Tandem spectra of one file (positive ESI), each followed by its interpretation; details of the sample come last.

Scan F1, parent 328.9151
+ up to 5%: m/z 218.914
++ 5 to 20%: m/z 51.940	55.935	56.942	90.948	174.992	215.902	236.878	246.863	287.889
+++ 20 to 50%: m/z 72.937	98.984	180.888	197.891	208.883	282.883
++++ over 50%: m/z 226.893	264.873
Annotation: Reads as inorganic or metal-containing ion. Observed at 1.6 min. Collision energy 57.

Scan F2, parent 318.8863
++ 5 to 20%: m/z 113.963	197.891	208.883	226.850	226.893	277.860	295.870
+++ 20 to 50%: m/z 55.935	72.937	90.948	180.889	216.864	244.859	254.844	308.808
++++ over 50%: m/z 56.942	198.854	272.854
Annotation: Reads as inorganic or metal-containing ion. Observed at 1.6 min. Collision energy 57.

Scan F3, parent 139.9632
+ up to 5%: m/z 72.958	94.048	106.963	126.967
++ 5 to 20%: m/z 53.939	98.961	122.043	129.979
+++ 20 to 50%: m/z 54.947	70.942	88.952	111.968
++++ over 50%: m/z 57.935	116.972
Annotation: Reads as inorganic or metal-containing ion. The spectrum may be mixed. Observed at 1.6 min. Collision energy 57.

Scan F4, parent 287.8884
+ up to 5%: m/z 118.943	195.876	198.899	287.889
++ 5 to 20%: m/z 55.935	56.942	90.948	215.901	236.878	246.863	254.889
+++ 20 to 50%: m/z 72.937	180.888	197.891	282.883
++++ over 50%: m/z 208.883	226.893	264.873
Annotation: Reads as inorganic or metal-containing ion. Observed at 1.6 min. Collision energy 57.

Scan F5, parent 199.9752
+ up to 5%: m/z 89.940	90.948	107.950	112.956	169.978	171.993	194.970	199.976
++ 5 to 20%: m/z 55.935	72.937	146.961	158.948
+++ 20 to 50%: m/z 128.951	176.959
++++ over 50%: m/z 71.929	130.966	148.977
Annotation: Reads as inorganic or metal-containing ion. Observed at 1.6 min. Collision energy 57.

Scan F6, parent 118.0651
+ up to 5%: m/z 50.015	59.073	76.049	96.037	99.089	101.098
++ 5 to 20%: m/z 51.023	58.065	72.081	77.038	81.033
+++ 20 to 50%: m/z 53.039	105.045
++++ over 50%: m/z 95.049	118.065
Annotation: Composition C8H8N+; not identified further. Observed at 1.6 min. Collision energy 57.

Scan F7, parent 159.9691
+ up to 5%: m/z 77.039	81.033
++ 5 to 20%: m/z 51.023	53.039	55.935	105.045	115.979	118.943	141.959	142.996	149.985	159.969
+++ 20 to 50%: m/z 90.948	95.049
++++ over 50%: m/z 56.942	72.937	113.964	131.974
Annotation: Probably not a sample metabolite as such: iron adduct ion, FeC3H6NO3+. Observed at 1.7 min. Collision energy 57.

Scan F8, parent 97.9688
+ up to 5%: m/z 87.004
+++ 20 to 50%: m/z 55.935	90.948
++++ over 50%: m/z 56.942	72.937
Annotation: Reads as inorganic or metal-containing ion. Observed at 1.7 min. Collision energy 57.

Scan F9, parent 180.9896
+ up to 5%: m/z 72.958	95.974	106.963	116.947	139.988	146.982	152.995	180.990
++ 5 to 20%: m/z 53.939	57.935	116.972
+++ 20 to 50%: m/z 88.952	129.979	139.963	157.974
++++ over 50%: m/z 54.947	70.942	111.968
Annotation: Reads as inorganic or metal-containing ion. Observed at 1.7 min. Collision energy 57.

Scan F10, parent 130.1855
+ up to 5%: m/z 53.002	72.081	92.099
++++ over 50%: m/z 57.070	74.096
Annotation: No formula scored well. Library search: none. The spectrum may be mixed. Observed at 1.7 min. Collision energy 57.

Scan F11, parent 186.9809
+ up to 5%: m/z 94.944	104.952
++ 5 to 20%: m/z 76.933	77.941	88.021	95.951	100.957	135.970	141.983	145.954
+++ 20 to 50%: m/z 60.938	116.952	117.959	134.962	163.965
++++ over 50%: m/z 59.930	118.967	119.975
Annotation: Reads as inorganic or metal-containing ion. Observed at 1.7 min. Collision energy 57.

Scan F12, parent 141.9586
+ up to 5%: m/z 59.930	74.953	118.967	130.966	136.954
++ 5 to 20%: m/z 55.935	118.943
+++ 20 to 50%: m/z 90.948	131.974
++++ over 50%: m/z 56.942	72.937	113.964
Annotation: Reads as inorganic or metal-containing ion. Observed at 1.7 min. Collision energy 57.

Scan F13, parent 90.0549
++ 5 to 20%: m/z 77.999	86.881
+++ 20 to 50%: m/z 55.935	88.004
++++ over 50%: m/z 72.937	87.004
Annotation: Composition C3H8NO2+; not identified further. Much of the strong signal is not assigned to this ion. Observed at 1.7 min. Collision energy 57.

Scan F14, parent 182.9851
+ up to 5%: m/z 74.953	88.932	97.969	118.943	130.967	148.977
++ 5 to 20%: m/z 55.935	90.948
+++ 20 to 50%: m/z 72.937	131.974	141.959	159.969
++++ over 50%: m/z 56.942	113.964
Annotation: Reads as inorganic or metal-containing ion. Observed at 1.7 min. Collision energy 57.

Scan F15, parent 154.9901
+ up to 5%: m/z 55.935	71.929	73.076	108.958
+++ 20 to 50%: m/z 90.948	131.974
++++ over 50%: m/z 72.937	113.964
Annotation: Reads as inorganic or metal-containing ion. Observed at 1.7 min. Collision energy 57.

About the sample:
Organism: Homo sapiens; Rickettsia parkeri
Mass spectrometer: Thermo Q Exactive HF hybrid Orbitrap
Strain: A549
Treatment: Rickettsia parkeri infection
Material: A549 cells
Time: 4 days
This injection: genotype: Rickettsia parkeri & human
Project: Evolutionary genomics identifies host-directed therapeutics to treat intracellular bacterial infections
